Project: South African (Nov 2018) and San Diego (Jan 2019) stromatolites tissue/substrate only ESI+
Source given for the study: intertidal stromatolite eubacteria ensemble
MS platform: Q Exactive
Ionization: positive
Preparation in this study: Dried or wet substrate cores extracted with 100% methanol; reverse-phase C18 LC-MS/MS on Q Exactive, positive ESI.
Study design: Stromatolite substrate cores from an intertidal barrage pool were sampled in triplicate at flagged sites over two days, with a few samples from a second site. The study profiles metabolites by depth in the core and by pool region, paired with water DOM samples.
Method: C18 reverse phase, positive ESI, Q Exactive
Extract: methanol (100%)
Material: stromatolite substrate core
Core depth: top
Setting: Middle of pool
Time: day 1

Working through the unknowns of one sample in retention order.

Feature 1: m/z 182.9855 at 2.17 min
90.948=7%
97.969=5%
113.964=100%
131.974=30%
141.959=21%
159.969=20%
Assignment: Reads as inorganic or metal-containing ion.

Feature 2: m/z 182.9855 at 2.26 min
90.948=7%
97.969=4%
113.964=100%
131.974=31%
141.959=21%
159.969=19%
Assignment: Reads as inorganic or metal-containing ion.

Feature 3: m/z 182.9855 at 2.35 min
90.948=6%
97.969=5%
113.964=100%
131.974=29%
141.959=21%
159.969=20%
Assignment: Reads as inorganic or metal-containing ion.

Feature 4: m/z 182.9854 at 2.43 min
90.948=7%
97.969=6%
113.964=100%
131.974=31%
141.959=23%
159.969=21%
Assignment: Reads as inorganic or metal-containing ion.

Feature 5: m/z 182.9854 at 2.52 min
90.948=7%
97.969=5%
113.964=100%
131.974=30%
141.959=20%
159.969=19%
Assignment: Reads as inorganic or metal-containing ion.

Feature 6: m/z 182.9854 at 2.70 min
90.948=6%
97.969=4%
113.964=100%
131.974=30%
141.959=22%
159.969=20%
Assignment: Reads as inorganic or metal-containing ion.

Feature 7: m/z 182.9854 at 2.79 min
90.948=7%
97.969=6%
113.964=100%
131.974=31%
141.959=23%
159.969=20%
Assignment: Reads as inorganic or metal-containing ion.

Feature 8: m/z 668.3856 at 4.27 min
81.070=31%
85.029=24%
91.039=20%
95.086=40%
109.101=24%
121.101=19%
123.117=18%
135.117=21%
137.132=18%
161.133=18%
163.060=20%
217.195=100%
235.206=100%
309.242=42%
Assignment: Tentative composition C31H58NO14+.
Annotated peaks: 309.242 C19H33O3+ | 235.206 C16H27O+ | 217.195 C16H25+ | 163.060 C6H11O5+ | 161.133 C12H17+ | 137.132 C10H17+ | 135.117 C10H15+ | 123.117 C9H15+ | 121.101 C9H13+ | 109.101 C8H13+ | 95.086 C7H11+ | 91.039 C3H7O3+ | 85.029 C4H5O2+ | 81.070 C6H9+

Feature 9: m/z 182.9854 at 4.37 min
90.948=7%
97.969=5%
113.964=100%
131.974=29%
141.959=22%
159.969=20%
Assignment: Reads as inorganic or metal-containing ion.

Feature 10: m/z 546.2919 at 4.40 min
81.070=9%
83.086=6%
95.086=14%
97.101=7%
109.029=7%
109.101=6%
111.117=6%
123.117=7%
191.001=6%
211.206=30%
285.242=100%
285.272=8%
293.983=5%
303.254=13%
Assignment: A weak lead: SQMG 14:0, C23H44O11S, [M+NH4]+.
Annotated peaks: 303.254 C17H35O4+ | 285.242 C17H33O3+ | 211.206 C14H27O+ | 191.001 C6H7O5S+ | 123.117 C9H15+ | 111.117 C8H15+ | 109.101 C8H13+ | 109.029 C6H5O2+ | 97.101 C7H13+ | 95.086 C7H11+ | 83.086 C6H11+ | 81.070 C6H9+

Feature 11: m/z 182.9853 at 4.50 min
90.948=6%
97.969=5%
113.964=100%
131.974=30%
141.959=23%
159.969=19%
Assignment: Reads as inorganic or metal-containing ion.

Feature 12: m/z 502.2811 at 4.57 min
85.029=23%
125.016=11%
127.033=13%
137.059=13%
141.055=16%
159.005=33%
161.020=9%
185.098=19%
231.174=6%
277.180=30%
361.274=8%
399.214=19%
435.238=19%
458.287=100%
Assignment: Small ions: 141.055 C7H9O3+, 85.029 C4H5O2+. Formula: undetermined. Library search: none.

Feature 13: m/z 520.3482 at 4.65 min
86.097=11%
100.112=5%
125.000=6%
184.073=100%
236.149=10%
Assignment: Small ions: 100.112 C6H14N+, 86.097 C5H12N+. Formula: undetermined. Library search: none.

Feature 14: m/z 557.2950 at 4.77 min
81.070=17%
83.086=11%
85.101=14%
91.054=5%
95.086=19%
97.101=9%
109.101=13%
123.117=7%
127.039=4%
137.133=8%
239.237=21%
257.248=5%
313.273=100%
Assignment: Small ions: 137.133 C10H17+, 123.117 C9H15+, 109.101 C8H13+, 97.101 C7H13+, 95.086 C7H11+, 85.101 C6H13+, 83.086 C6H11+, 81.070 C6H9+. Formula: undetermined. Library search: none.

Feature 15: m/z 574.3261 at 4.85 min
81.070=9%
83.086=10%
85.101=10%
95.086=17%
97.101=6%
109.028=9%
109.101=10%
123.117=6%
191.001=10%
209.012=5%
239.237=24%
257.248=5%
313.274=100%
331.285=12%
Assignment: A weak lead: SQMG 16:0, C25H48O11S, [M+NH4]+.
Annotated peaks: 331.285 C19H39O4+ | 313.274 C19H37O3+ | 257.248 C16H33O2+ | 239.237 C16H31O+ | 209.012 C6H9O6S+ | 191.001 C6H7O5S+ | 123.117 C9H15+ | 109.101 C8H13+ | 109.028 C6H5O2+ | 97.101 C7H13+ | 95.086 C7H11+ | 85.101 C6H13+ | 83.086 C6H11+ | 81.070 C6H9+

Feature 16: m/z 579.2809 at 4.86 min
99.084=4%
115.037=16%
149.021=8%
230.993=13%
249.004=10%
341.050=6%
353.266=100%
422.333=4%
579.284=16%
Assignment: Likely the lipid SQMG 16:0 (C25H48O11S, [M+Na]+).
Annotated peaks: 579.284 C25H48NaO11S+ (precursor) | 353.266 C19H38NaO4+ | 115.037 C3H8NaO3+

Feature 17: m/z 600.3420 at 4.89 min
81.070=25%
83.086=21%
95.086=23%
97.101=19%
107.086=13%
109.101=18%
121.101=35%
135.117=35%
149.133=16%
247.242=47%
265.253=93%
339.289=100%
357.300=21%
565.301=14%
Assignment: A weak lead: SQMG 18:1, C27H50O11S, [M+NH4]+.
Annotated peaks: 357.300 C21H41O4+ | 339.289 C21H39O3+ | 265.253 C18H33O+ | 247.242 C18H31+ | 149.133 C11H17+ | 135.117 C10H15+ | 121.101 C9H13+ | 109.101 C8H13+ | 107.086 C8H11+ | 97.101 C7H13+ | 95.086 C7H11+ | 83.086 C6H11+ | 81.070 C6H9+

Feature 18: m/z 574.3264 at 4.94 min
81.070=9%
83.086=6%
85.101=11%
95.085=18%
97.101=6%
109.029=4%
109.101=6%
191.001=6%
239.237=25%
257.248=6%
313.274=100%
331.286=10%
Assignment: A weak lead: SQMG 16:0, C25H48O11S, [M+NH4]+.
Annotated peaks: 331.286 C22H37NO+• | 313.274 C19H37O3+ | 257.248 C16H33O2+ | 239.237 C16H31O+ | 191.001 C6H7O5S+ | 109.101 C8H13+ | 109.029 C6H5O2+ | 97.101 C7H13+ | 95.085 C7H11+ | 85.101 C6H13+ | 83.086 C6H11+ | 81.070 C6H9+

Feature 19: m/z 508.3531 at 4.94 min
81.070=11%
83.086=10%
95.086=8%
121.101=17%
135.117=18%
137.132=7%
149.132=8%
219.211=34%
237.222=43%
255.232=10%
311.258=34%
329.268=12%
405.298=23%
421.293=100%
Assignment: Small ions: 149.132 C11H17+, 137.132 C10H17+, 135.117 C10H15+, 121.101 C9H13+, 95.086 C7H11+, 83.086 C6H11+, 81.070 C6H9+. Formula: undetermined. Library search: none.

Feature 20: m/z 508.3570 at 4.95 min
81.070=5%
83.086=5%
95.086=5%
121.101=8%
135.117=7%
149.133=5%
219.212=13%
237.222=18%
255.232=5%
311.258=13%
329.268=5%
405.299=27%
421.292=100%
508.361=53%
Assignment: Small ions: 149.133 C11H17+, 135.117 C10H15+, 121.101 C9H13+, 83.086 C6H11+, 81.070 C6H9+. Formula: undetermined. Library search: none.

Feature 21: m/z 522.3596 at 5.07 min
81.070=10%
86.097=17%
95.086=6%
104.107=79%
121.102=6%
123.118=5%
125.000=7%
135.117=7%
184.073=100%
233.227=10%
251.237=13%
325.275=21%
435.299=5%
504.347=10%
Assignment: Tentative formulas, best first: C33H48NO4+ 0.69. Under C33H48NO4+: fragment formulas: 504.347 C33H46NO3+, 325.275 C20H37O3+, 251.237 C17H31O+, 233.227 C17H29+, 135.117 C10H15+, 123.118 C9H15+, 121.102 C9H13+, 104.107 C5H14NO+, 95.086 C7H11+, 86.097 C5H12N+, 81.070 C6H9+. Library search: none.

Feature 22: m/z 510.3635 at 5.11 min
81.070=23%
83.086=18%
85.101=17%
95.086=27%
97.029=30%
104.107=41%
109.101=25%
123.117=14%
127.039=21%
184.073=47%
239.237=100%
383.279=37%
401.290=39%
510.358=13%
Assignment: Small ions: 127.039 C6H7O3+, 123.117 C9H15+, 109.101 C8H13+, 104.107 C5H14NO+, 97.029 C5H5O2+, 95.086 C7H11+, 85.101 C6H13+, 83.086 C6H11+, 81.070 C6H9+. Formula: undetermined. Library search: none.

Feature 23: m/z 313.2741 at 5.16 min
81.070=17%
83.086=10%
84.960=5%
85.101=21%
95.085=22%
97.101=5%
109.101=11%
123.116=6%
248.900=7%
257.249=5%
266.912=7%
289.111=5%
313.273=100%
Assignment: Likely the lipid MG 16:0 (C19H38O4, [M+H-H2O]+).
Annotated peaks: 313.273 C19H37O3+ (precursor) | 123.116 C9H15+ | 109.101 C8H13+ | 97.101 C7H13+ | 95.085 C7H11+ | 85.101 C6H13+ | 83.086 C6H11+ | 81.070 C6H9+

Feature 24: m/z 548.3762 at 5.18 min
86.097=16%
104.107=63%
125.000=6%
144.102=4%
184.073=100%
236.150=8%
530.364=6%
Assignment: Small ions: 104.107 C5H14NO+, 86.097 C5H12N+. Formula: undetermined. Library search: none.

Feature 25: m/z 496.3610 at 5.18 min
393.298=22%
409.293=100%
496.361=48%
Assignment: Tentative composition C26H51NNaO6+. A better scan would help confirm this.
Annotated peaks: 496.361 C26H51NNaO6+ (precursor) | 409.293 C22H42NaO5+ (C4H9NO lost) | 393.298 C22H42NaO4+

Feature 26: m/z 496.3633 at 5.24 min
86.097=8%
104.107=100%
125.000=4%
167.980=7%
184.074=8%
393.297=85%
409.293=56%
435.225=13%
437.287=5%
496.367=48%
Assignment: Tentative composition C26H51NNaO6+. A better scan would help confirm this.
Annotated peaks: 496.367 C26H51NNaO6+ (precursor) | 437.287 C23H42NaO6+ (C3H9N lost) | 409.293 C22H42NaO5+ (C4H9NO lost) | 393.297 C22H42NaO4+ | 104.107 C5H14NO+ | 86.097 C5H12N+

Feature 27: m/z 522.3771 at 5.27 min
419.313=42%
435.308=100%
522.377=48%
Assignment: The ion is C28H53NNaO6+. A better scan would help confirm this.
Annotated peaks: 522.377 C28H53NNaO6+ (precursor) | 435.308 C24H44NaO5+ (C4H9NO lost) | 419.313 C24H44NaO4+

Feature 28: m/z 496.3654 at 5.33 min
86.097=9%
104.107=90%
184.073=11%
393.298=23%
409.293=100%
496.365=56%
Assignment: Small ions: 104.107 C5H14NO+, 86.097 C5H12N+. Formula: undetermined. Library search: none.

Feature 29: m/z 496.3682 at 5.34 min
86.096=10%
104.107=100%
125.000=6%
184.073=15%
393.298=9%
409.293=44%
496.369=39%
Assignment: Small ions: 104.107 C5H14NO+, 86.096 C5H12N+. Formula: undetermined. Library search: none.
